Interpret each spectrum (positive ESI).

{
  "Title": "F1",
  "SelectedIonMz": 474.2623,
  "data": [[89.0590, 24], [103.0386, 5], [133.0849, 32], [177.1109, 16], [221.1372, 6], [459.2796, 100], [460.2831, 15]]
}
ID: By mass alone: 103.0386 C4H7O3+, 89.0590 C4H9O2+. Formula: undetermined. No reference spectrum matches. tR 168 s.

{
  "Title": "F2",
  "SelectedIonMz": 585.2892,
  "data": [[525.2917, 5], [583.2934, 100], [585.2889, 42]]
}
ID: Ion formula probably C24H50KO13+. This ion alone may not settle the call. Some main peaks are unassigned, so the spectrum may be mixed. tR 177 s.

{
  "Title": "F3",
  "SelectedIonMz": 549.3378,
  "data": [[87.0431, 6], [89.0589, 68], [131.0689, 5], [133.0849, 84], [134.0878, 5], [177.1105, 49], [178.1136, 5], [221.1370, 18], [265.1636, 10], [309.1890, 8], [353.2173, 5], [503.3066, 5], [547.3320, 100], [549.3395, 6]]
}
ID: By mass alone: 89.0589 C4H9O2+, 87.0431 C4H7O2+. Formula: undetermined. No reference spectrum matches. tR 176 s.

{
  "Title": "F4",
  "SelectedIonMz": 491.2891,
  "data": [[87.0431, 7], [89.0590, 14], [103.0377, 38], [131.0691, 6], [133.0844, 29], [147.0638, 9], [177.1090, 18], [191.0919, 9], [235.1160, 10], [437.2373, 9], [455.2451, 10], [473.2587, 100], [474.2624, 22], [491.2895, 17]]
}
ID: Ion formula probably C28H44O5P+. The call may need more than this one scan. Some main peaks are unassigned, so the spectrum may be mixed. tR 167 s.

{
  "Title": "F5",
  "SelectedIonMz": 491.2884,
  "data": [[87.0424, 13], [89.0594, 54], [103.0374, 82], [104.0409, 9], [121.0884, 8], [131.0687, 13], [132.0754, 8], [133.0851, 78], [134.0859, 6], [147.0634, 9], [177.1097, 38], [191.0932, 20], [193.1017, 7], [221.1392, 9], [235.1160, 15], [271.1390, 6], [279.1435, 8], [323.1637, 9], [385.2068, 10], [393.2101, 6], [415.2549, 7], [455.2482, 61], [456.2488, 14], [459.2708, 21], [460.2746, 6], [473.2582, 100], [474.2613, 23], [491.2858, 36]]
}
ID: Ion formula probably C28H44O5P+. The call may need more than this one scan. tR 166 s.

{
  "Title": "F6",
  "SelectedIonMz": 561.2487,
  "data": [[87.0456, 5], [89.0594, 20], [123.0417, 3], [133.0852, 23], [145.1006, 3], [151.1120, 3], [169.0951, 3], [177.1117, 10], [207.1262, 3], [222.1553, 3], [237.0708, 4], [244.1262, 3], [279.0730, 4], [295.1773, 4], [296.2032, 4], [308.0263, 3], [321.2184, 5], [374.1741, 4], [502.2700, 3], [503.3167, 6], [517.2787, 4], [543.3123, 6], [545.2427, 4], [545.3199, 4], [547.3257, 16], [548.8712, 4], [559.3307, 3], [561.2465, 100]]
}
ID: By mass alone: 151.1120 C10H15O+, 145.1006 C11H13+, 89.0594 C4H9O2+. Formula: undetermined. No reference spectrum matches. tR 175 s.

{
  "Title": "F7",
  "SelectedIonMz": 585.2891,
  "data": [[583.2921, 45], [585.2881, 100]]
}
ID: Ion formula probably C24H50KO13+. This scan alone may not settle the call. tR 176 s.

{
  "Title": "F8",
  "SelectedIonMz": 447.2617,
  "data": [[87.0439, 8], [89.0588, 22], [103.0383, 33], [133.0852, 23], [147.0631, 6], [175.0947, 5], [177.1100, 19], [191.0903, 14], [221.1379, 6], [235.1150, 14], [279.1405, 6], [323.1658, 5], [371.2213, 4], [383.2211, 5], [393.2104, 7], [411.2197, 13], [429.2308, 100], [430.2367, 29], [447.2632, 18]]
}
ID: By mass alone: 103.0383 C4H7O3+, 89.0588 C4H9O2+, 87.0439 C4H7O2+. Tentative formulas, best first: C20H39N4O5S+ (score 0.22, explains 90%). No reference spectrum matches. tR 160 s.

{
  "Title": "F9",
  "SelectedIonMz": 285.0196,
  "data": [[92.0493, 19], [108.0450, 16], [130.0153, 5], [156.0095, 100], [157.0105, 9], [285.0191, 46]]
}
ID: Likely Sulfachloropyridazine, Nc1ccc(S(=O)(=O)Nc2ccc(Cl)nn2)cc1 (C10H9ClN4O2S, [M+H]+). Class: Benzene and substituted derivatives. Confidence 0.88. tR 170 s.
Possible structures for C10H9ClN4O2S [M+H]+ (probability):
  Sulfachloropyridazine, Nc1ccc(S(=O)(=O)Nc2ccc(Cl)nn2)cc1, p=0.88
  Sulfaclozine, Nc1ccc(S(=O)(=O)Nc2cncc(Cl)n2)cc1, p=0.04
  none of these, p=0.08

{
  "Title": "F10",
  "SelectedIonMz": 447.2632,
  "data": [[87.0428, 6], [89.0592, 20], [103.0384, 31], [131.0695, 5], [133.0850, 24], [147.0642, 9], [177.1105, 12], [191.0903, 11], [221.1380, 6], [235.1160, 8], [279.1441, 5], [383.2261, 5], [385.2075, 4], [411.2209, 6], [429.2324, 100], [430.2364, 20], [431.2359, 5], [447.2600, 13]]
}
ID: By mass alone: 103.0384 C4H7O3+, 89.0592 C4H9O2+. Formula: undetermined. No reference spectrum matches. tR 161 s.

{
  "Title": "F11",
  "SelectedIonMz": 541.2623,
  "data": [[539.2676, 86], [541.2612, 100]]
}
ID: Ion formula probably C22H46KO12+. This ion alone may not settle the call. tR 171 s.

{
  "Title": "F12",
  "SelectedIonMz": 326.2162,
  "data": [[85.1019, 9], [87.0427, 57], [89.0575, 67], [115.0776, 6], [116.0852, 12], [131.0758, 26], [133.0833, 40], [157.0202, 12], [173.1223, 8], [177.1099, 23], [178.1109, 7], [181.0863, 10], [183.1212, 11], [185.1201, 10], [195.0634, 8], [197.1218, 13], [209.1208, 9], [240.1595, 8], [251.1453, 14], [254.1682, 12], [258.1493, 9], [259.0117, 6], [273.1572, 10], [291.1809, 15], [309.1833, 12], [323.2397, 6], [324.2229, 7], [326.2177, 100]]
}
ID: Ion formula C14H32NO7+; adduct and structure open. This scan alone may not settle the call. Some main peaks are unassigned, so the spectrum may be mixed. tR 164 s.

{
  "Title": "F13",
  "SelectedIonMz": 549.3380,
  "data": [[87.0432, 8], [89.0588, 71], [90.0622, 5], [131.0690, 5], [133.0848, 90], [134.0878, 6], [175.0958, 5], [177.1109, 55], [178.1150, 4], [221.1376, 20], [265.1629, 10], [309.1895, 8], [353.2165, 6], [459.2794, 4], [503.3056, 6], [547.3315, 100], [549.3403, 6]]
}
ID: By mass alone: 89.0588 C4H9O2+, 87.0432 C4H7O2+. Formula: undetermined. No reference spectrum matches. tR 177 s.

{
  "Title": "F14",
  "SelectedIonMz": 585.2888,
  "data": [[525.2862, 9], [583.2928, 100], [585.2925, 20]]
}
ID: Ion formula probably C24H50KO13+. This ion alone may not settle the call. Some main peaks are unassigned, so the spectrum may be mixed. tR 178 s.

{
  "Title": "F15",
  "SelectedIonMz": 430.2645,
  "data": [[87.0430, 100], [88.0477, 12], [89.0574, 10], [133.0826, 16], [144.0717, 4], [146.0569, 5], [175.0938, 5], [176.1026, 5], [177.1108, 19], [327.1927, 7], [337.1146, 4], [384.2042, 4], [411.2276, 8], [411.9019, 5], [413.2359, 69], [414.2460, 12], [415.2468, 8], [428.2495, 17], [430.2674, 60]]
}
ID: Precursor loses NH3 to 413.2359. By mass alone: 87.0430 C4H7O2+. Formula: undetermined. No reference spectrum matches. tR 178 s.

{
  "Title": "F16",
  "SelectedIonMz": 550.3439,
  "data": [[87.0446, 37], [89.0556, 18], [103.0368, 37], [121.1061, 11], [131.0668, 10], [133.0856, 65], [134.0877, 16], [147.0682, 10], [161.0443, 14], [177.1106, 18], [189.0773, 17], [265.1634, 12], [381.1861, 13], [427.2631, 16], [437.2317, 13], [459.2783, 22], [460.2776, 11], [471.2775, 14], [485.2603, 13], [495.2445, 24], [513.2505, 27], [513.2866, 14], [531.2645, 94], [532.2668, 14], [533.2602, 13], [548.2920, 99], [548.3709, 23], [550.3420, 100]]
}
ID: Precursor loses C3H9NO2 to 459.2783. Ion formula probably C23H52NO13+. This scan alone may not settle the call. Some main peaks are unassigned, so the spectrum may be mixed. tR 174 s.

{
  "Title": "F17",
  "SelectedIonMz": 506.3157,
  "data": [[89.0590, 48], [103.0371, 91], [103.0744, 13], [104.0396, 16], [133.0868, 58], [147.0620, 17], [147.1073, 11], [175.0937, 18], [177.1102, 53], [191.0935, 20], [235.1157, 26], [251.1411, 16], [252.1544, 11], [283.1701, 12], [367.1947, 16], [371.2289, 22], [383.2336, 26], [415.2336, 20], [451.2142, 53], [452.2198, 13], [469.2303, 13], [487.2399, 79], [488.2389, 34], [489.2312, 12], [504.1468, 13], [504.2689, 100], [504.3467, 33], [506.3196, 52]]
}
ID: Ion formula probably C21H48NO12+. This scan alone may not settle the call. Some main peaks are unassigned, so the spectrum may be mixed. tR 169 s.

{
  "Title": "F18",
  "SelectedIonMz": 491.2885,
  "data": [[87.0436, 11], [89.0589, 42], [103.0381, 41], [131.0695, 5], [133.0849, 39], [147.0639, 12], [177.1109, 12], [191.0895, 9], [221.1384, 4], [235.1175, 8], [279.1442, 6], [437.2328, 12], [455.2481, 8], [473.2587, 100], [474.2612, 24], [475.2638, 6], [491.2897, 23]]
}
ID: Ion formula probably C28H44O5P+. The call may need more than this one scan. tR 167 s.

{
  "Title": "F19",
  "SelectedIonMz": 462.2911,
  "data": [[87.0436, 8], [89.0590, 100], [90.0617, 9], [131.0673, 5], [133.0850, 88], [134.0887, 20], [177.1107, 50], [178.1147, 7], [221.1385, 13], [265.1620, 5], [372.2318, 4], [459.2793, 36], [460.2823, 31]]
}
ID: Ion C19H44NO11+, likely [M+NH4]+ of C19H40O11; structure open. This scan alone may not settle the call. Confidence 0.87. tR 165 s.
Possible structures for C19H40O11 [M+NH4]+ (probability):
  OCCOCCOCCOCCOCCOCCOCCOCCOCCOCO, p=0.23
  COC(O)COCCOCCOCCOCCOCCOCCOCCOCCO, p=0.03
  none of these, p=0.74

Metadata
Organism or sample type: Homo sapiens
Instrument: maXis impact HD
Extract: 90% ethanol-water
Method: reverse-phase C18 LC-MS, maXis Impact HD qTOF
Material: stool (fecal swab)
Project: American Gut Phase 1 - Metabolomics
Keywords: human, stool, fecal, metabolome
